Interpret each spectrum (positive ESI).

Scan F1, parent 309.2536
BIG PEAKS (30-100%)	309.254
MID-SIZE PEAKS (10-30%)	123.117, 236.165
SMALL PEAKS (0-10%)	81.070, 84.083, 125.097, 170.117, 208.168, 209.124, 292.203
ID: Ion formula probably C18H33N2O2+. Confidence 0.74. Elutes at 27 s.
Assigned peaks: 81.070 C6H9+; 123.117 C9H15+; 170.117 C9H16NO2+; 236.165 C14H22NO2+; 309.254 C18H33N2O2+ precursor

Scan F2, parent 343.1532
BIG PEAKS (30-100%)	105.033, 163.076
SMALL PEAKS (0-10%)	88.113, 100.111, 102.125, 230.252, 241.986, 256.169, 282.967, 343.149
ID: Likely Di(propylene glycol) dibenzoate, CC(COCC(C)OC(=O)c1ccccc1)OC(=O)c1ccccc1 or a close isomer (C20H22O5, [M+H]+). A better scan would help confirm this. Confidence 0.71. Elutes at 55 s.
Assigned peaks: 105.033 C7H5O+; 163.076 C10H11O2+
Structure candidates for C20H22O5 [M+H]+, most likely first: Di(propylene glycol) dibenzoate, CC(COCC(C)OC(=O)c1ccccc1)OC(=O)c1ccccc1, p=0.47; 3-(3-benzoyloxypropoxy)propyl benzoate, O=C(OCCCOCCCOC(=O)c1ccccc1)c1ccccc1, p=0.07; 2-(2-benzoyloxypropoxy)propyl benzoate, CC(COC(=O)c1ccccc1)OCC(C)OC(=O)c1ccccc1, p=0.07; not listed, p=0.39

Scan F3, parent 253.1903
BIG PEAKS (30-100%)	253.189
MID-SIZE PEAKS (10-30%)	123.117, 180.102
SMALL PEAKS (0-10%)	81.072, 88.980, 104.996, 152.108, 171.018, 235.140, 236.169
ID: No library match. Tentative formulas, best first: C14H25N2O2+ 0.82. Top candidate: [M+H]+ of C14H24N2O2. Assuming C14H25N2O2+: assigned ions: 180.102 C10H14NO2+, 152.108 C9H14NO+, 123.117 C9H15+. Elutes at 24 s.

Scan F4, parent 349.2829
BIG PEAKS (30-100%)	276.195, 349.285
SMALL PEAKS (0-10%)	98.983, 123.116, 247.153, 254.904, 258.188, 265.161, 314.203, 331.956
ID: Likely formula C21H36N2O2 ([M+H]+, ion C21H37N2O2+). A better scan would help confirm this. Confidence 0.90. Elutes at 53 s.
Assigned peaks: 123.116 C9H15+; 276.195 C17H26NO2+; 349.285 C21H37N2O2+ precursor

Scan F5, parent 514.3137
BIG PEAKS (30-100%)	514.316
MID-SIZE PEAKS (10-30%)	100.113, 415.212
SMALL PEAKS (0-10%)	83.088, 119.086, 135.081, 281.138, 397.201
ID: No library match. No confident formula. Fragments with one fitting formula: 135.081 C9H11O+, 119.086 C9H11+. Elutes at 44 s.

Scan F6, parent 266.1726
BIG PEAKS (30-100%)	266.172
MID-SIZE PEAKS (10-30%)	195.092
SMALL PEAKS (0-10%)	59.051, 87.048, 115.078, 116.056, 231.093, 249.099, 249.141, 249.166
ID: Composition C13H25NNaO3+; not identified further. Another ion of the same compound would help confirm this. Elutes at 27 s.

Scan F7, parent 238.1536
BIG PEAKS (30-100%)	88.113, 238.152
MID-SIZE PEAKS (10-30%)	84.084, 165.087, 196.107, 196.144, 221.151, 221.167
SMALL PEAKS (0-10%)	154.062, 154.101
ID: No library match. No confident formula. Neutral losses: C2H2O to 196.144, C3H6 to 196.107. Fragments with one fitting formula: 88.113 C5H14N+. Elutes at 53 s.

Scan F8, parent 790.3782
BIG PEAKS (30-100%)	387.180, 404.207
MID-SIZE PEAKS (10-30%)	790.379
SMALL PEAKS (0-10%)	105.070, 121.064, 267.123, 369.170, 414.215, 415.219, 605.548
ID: Ion formula probably C44H56NO12+. Another ion of the same compound would help confirm this. Confidence 0.67. Elutes at 31 s.
Assigned peaks: 105.070 C8H9+; 267.123 C14H19O5+; 387.180 C22H27O6+; 404.207 C22H30NO6+; 414.215 C20H32NO8+; 415.219 C17H35O11+; 790.379 C44H56NO12+ precursor

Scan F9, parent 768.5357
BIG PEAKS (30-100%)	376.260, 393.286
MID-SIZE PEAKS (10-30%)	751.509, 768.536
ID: Ion formula probably C42H70N7O6+. Another ion of the same compound would help confirm this. Confidence 0.72. Elutes at 41 s.
Assigned peaks: 376.260 C21H34N3O3+; 393.286 C21H37N4O3+; 751.509 C42H67N6O6+; 768.536 C42H70N7O6+ precursor

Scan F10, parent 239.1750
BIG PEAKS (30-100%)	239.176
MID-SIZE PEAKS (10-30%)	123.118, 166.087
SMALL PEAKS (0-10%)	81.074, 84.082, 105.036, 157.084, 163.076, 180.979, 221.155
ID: Likely formula C13H22N2O2 ([M+H]+, ion C13H23N2O2+). A better scan would help confirm this. Confidence 0.92. Elutes at 24 s.
Assigned peaks: 123.118 C9H15+; 166.087 C9H12NO2+; 239.176 C13H23N2O2+ precursor
Structure candidates for C13H22N2O2 [M+H]+, most likely first: 1-(2,2,6,6-tetramethylpiperidin-4-yl)pyrrolidine-2,5-dione, CC1(C)CC(N2C(=O)CCC2=O)CC(C)(C)N1, p=0.44; 1-(2,2,6,6-tetramethylpiperidin-4-yl)pyrrolidine-2,4-dione, CC1(C)CC(N2CC(=O)CC2=O)CC(C)(C)N1, p=0.11; 3-(2,2,6,6-tetramethylpiperidin-4-yl)pyrrolidine-2,5-dione, CC1(C)CC(C2CC(=O)NC2=O)CC(C)(C)N1, p=0.03; not listed, p=0.42

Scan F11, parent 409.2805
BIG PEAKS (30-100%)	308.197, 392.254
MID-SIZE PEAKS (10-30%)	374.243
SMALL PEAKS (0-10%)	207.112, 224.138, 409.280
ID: Ion formula probably C21H37N4O4+. Confidence 0.89. Elutes at 45 s.
Assigned peaks: 207.112 C11H15N2O2+; 308.197 C16H26N3O3+; 374.243 C21H32N3O3+; 392.254 C21H34N3O4+; 409.280 C21H37N4O4+ precursor
Structure candidates for C21H33N3O4 [M+NH4]+, most likely first: CC(C)(C)C(=O)Nc1cc(NC(=O)C(C)(C)C)c(O)c(NC(=O)C(C)(C)C)c1 (in silico), p=0.17; not listed, p=0.83

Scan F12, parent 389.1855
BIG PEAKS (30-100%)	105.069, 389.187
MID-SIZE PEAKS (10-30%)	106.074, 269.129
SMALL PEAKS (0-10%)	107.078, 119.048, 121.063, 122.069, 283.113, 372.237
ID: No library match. No confident formula. Fragments with one fitting formula: 105.069 C8H9+. Elutes at 32 s.

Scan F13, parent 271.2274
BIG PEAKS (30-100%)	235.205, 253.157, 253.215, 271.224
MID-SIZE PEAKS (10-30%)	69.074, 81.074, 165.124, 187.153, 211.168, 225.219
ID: Composition C16H31O3+; not identified further. A better scan would help confirm this. Elutes at 44 s.

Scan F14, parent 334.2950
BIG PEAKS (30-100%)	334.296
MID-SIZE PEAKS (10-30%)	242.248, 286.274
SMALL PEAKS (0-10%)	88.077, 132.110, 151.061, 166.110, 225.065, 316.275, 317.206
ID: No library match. Tentative formulas, best first: C18H40NO4+ 0.45. Elutes at 47 s.

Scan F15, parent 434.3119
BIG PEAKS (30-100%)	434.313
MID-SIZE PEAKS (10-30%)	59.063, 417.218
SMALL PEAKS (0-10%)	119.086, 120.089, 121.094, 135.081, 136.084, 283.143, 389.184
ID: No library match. No confident formula. Fragments with one fitting formula: 135.081 C9H11O+, 119.086 C9H11+. Elutes at 32 s.

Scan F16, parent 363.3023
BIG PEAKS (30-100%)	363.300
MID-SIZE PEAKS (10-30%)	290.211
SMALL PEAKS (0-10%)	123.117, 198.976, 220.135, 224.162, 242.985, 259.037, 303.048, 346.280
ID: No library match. No confident formula. Fragments with one fitting formula: 123.117 C9H15+. Elutes at 47 s.

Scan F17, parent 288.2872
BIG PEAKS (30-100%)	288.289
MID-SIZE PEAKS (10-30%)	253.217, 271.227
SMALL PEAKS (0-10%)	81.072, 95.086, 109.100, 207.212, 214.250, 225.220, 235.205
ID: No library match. No confident formula. Elutes at 44 s.

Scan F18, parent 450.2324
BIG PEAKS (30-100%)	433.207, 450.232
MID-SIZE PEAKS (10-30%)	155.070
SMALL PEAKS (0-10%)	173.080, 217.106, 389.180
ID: [M+NH4]+ of C20H32O10, probably 1,4,7,14,17,20-hexaoxacyclohexacosane-8,13,21,26-tetrone, O=C1CCCCC(=O)OCCOCCOC(=O)CCCCC(=O)OCCOCCO1. Likely class: Carboxylic acids and derivatives. Confidence 0.74. Elutes at 25 s.
Assigned peaks: 155.070 C8H11O3+; 173.080 C8H13O4+; 217.106 C10H17O5+; 389.180 C18H29O9+; 433.207 C20H33O10+; 450.232 C20H36NO10+ precursor
Structure candidates for C20H32O10 [M+NH4]+, most likely first: 1,4,7,14,17,20-hexaoxacyclohexacosane-8,13,21,26-tetrone, O=C1CCCCC(=O)OCCOCCOC(=O)CCCCC(=O)OCCOCCO1, p=0.74; not listed, p=0.26

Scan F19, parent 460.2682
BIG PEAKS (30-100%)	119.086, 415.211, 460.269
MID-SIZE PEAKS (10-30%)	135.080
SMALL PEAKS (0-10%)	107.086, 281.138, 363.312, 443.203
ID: Ion formula probably C26H38NO6+. Confidence 0.59. Elutes at 43 s.
Assigned peaks: 119.086 C9H11+; 135.080 C9H11O+; 281.138 C15H21O5+; 415.211 C24H31O6+; 460.269 C26H38NO6+ precursor

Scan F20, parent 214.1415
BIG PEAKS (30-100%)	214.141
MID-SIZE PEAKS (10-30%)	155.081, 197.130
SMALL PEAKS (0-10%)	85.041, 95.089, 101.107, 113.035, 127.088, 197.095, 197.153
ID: Composition C9H21NNaO3+; not identified further. Another ion of the same compound would help confirm this. Elutes at 26 s.

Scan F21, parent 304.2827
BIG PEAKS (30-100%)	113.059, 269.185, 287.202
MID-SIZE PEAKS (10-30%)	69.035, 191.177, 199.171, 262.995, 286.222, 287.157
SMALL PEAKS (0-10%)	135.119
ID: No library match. No confident formula. Elutes at 55 s.

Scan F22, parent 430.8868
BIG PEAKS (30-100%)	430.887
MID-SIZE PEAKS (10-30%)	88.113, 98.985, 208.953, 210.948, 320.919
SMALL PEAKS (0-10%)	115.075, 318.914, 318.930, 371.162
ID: Reads as inorganic or metal-containing ion. Confidence 0.80. Elutes at 51 s.

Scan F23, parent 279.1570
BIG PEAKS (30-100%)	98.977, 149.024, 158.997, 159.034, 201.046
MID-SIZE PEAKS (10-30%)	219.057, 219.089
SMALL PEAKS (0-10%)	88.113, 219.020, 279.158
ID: Reads as calcium adduct ion (CaC10H27N2O4+). Confidence 0.73. Elutes at 54 s.

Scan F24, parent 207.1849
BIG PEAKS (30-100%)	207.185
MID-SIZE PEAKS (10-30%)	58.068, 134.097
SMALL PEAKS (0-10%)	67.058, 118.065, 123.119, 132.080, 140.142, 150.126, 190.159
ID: Ion formula probably C13H23N2+. This spectrum alone may not be enough to confirm it. Confidence 0.80. Elutes at 24 s.
Assigned peaks: 134.097 C9H12N+; 190.159 C13H20N+; 207.185 C13H23N2+ precursor
Structure candidates for C13H22N2 [M+H]+, most likely first: 2,2,6,6-tetramethyl-4-pyrrol-1-ylpiperidine, CC1(C)CC(n2cccc2)CC(C)(C)N1, p=0.11; 2,2,6,6-tetramethyl-4-(1H-pyrrol-2-yl)piperidine, CC1(C)CC(c2ccc[nH]2)CC(C)(C)N1, p=0.05; not listed, p=0.84

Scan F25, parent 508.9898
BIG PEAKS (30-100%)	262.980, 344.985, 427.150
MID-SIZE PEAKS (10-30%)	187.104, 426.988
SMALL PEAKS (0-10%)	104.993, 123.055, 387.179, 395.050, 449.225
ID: Reads as inorganic or metal-containing ion. Confidence 0.80. Elutes at 26 s.

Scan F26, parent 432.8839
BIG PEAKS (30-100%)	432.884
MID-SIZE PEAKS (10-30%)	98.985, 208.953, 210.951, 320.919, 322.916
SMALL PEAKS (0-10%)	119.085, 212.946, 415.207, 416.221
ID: Reads as inorganic or metal-containing ion. Confidence 0.80. Elutes at 48 s.

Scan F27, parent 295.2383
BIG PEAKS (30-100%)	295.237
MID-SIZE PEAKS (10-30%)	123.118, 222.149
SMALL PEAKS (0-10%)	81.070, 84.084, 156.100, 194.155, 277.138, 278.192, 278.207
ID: Ion formula probably C17H31N2O2+. A better scan would help confirm this. Confidence 0.71. Elutes at 27 s.
Assigned peaks: 81.070 C6H9+; 123.118 C9H15+; 194.155 C12H20NO+; 222.149 C13H20NO2+; 295.237 C17H31N2O2+ precursor

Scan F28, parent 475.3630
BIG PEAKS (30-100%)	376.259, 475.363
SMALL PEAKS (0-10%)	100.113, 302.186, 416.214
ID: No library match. Tentative formulas, best first: C27H47N4O3+ 0.17. Fragments with one fitting formula: 100.113 C6H14N+. Elutes at 38 s.

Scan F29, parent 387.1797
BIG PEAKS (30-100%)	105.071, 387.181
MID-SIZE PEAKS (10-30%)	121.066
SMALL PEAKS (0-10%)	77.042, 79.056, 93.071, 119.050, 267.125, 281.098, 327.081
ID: Likely formula C22H26O6 ([M+H]+, ion C22H27O6+). Confidence 0.90. Elutes at 36 s.
Assigned peaks: 105.071 C8H9+; 121.066 C8H9O+; 387.181 C22H27O6+ precursor
Structure candidates for C22H26O6 [M+H]+, most likely first: Cc1ccc(C2OC3COC(c4ccc(C)cc4)OC3C(C(O)CO)O2)cc1, p=0.51; Cc1ccc(C2OCC(C3OC(c4ccc(C)cc4)OC3C(O)CO)O2)cc1, p=0.05; Cc1ccc(C2OCC(C(O)C(O)C3COC(c4ccc(C)cc4)O3)O2)cc1, p=0.04; not listed, p=0.40

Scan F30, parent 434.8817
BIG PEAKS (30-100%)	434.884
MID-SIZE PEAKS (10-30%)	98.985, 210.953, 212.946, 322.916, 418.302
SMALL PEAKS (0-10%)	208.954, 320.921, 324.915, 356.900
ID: Reads as inorganic or metal-containing ion. Confidence 0.80. Elutes at 48 s.

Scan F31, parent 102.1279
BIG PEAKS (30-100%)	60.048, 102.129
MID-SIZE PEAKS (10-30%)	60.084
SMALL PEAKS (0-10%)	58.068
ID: Ion formula probably C6H16N+. Elutes at 52 s.

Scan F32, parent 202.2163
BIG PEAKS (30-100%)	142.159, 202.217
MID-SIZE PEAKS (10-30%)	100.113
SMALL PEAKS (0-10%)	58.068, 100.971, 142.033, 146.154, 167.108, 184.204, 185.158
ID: Ion formula probably C12H28NO+. This spectrum alone may not be enough to confirm it. Confidence 0.60. Elutes at 29 s.
Assigned peaks: 100.113 C6H14N+; 142.159 C9H20N+; 146.154 C8H20NO+; 202.217 C12H28NO+ precursor

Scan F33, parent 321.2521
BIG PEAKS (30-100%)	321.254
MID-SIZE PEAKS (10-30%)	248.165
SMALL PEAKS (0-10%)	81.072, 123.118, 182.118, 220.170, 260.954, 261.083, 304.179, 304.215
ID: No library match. Tentative formulas, best first: C19H33N2O2+ 0.38. Elutes at 29 s.

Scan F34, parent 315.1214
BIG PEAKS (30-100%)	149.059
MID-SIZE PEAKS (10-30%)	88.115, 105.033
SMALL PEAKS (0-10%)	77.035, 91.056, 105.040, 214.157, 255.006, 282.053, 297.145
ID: [M+H]+ of C18H18O5; best candidate, uncertain: Diethylene glycol dibenzoate, O=C(OCCOCCOC(=O)c1ccccc1)c1ccccc1. A better scan would help confirm this. Confidence 0.53. Elutes at 42 s.
Assigned peaks: 105.033 C7H5O+; 149.059 C9H9O2+
Structure candidates for C18H18O5 [M+H]+, most likely first: Diethylene glycol dibenzoate, O=C(OCCOCCOC(=O)c1ccccc1)c1ccccc1, p=0.53; not listed, p=0.47

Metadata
Sample origin: Mus musculus
Sample metadata: material: sciatic nerve; genotype: db/db; health: diabetic; enos background: +/+
Title: Metabolomics Workbench ST000672 - GNPS - Diabetic Microvascular Plasma/Tissue Comparison (part II)
MassIVE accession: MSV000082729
